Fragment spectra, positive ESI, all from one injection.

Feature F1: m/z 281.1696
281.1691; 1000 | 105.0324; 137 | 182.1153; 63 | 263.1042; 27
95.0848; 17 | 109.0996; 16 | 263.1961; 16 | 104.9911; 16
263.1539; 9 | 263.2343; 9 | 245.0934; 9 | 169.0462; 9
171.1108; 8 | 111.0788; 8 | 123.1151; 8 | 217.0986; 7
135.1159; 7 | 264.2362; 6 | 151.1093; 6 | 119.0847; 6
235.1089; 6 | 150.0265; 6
No annotation. Observed at 7.1 min.

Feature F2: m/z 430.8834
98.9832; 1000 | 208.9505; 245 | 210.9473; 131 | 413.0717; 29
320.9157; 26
Reads as inorganic or metal-containing ion. Observed at 4.2 min.

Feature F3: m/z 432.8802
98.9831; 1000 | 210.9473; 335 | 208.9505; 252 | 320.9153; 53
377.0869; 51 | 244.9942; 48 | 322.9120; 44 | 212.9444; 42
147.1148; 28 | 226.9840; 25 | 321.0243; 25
Reads as inorganic or metal-containing ion. Observed at 7.5 min.

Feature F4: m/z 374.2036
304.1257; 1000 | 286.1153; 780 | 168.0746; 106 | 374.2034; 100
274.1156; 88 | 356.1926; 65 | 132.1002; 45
Ranked ion formulas (unconfirmed): C21H26F2N3O+, score 0.80. Top candidate: [M+H]+ of C21H25F2N3O. Under C21H26F2N3O+: fragments: 356.1926 C21H24F2N3+, 304.1257 C16H16F2N3O+, 286.1153 C16H14F2N3+, 274.1156 C15H14F2N3+. Observed at 4.9 min.

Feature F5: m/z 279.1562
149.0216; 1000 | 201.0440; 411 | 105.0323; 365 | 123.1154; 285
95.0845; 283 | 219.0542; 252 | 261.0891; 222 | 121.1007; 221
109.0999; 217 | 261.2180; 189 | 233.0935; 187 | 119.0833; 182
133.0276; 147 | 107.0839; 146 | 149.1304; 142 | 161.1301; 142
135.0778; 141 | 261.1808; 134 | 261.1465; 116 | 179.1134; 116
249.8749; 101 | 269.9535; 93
Mass differences fit H2O to 261.1465. By mass alone: 121.1007 C9H13+. Observed at 5.7 min.

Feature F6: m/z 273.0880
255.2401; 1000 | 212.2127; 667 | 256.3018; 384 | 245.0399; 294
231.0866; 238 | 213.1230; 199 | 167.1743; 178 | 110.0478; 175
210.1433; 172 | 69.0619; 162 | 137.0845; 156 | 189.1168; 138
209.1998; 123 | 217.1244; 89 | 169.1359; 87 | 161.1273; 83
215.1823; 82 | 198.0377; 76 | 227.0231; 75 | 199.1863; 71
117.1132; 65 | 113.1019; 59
By mass alone: 117.1132 C4H13N4+. Observed at 7.2 min.

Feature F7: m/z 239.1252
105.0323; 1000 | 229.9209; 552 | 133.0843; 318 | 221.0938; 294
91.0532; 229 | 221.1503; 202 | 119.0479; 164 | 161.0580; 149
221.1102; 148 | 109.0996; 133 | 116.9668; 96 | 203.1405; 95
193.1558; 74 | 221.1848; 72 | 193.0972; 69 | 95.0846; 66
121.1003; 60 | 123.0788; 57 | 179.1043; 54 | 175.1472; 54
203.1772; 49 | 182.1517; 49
Tentative composition C11H20NaO4+. This spectrum alone may not be enough to confirm it. Observed at 6.1 min.

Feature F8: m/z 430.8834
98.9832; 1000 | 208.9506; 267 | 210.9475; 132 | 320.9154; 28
Reads as inorganic or metal-containing ion. Observed at 7.5 min.

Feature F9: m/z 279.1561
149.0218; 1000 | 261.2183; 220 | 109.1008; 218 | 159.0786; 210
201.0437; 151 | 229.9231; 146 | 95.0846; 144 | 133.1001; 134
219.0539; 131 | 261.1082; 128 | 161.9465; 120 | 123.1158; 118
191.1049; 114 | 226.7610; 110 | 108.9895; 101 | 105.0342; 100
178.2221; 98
By mass alone: 109.1008 C8H13+, 95.0846 C7H11+. Observed at 4.6 min.

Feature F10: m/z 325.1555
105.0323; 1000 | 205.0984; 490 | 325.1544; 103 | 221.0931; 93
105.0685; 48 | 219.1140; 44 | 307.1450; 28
Tentative composition C19H21N2O3+. A better scan would help confirm this. Observed at 9.5 min.

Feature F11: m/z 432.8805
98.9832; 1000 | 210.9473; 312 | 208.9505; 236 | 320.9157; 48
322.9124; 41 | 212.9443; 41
Reads as inorganic or metal-containing ion. Observed at 5.3 min.

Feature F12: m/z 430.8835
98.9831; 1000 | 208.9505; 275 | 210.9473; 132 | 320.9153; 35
Reads as inorganic or metal-containing ion. Observed at 6.4 min.

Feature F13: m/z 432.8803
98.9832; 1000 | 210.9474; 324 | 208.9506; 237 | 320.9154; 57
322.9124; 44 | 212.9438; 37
Reads as inorganic or metal-containing ion. Observed at 6.5 min.

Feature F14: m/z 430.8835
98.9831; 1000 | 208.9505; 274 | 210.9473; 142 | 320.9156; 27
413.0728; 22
Reads as inorganic or metal-containing ion. Observed at 5.2 min.

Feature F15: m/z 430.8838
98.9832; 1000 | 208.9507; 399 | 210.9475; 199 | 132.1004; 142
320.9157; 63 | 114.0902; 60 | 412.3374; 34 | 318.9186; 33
Reads as inorganic or metal-containing ion. Observed at 9.8 min.

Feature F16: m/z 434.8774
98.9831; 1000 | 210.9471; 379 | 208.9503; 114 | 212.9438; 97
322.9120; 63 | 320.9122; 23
Reads as inorganic or metal-containing ion. Observed at 4.8 min.

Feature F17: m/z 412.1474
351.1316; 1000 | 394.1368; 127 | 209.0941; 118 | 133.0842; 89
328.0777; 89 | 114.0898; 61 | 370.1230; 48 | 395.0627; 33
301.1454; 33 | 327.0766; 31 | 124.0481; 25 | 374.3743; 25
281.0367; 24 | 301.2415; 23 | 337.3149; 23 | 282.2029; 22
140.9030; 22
Ranked ion formulas (unconfirmed): C22H20F2N3O3+, score 0.32. Mass differences fit H2O to 394.1368. Observed at 10.2 min.

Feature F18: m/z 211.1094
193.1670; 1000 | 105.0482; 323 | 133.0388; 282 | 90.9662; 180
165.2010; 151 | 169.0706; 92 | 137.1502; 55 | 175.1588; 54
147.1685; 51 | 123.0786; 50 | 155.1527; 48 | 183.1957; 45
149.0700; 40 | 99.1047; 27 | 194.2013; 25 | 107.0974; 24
Tentative composition C8H20O4P+. A better scan would help confirm this. Some main peaks are unassigned, so the spectrum may be mixed. Observed at 10.4 min.

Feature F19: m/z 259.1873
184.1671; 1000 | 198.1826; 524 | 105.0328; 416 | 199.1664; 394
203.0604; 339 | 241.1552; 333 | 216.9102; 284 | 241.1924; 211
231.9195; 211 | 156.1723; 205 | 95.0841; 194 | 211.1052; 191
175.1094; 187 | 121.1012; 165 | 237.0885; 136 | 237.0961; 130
Mass differences fit C2H4O2 to 199.1664. Observed at 8.6 min.

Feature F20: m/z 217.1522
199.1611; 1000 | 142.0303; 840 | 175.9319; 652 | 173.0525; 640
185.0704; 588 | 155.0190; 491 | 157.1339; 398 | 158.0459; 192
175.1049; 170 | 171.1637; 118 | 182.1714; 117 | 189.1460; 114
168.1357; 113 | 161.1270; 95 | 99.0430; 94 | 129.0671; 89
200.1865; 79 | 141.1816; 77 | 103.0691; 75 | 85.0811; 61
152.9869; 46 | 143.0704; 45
Mass differences fit C3H6 to 175.1049. Observed at 4.9 min.

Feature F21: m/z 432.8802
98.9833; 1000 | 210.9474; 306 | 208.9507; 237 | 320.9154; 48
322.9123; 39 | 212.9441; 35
Reads as inorganic or metal-containing ion. Observed at 4.3 min.

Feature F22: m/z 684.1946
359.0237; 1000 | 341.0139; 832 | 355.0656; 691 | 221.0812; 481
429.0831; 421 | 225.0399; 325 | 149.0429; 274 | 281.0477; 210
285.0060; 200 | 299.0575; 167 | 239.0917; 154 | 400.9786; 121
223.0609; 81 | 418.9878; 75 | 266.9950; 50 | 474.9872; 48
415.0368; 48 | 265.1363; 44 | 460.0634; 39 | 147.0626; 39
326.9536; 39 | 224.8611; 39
Reads as siloxane background ion. Observed at 4.4 min.

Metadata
Sample origin: Homo sapiens
Instrument: LTQ Orbitrap Velos
Study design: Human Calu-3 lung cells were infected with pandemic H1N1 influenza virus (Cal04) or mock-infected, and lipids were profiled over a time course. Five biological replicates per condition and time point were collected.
Time: 36 h
Strain: Calu-3
Extract: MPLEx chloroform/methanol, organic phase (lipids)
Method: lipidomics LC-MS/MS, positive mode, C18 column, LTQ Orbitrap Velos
Treatment: pandemic H1N1 influenza virus (Cal04)
Material: cultured lung cells, lipid extract
Data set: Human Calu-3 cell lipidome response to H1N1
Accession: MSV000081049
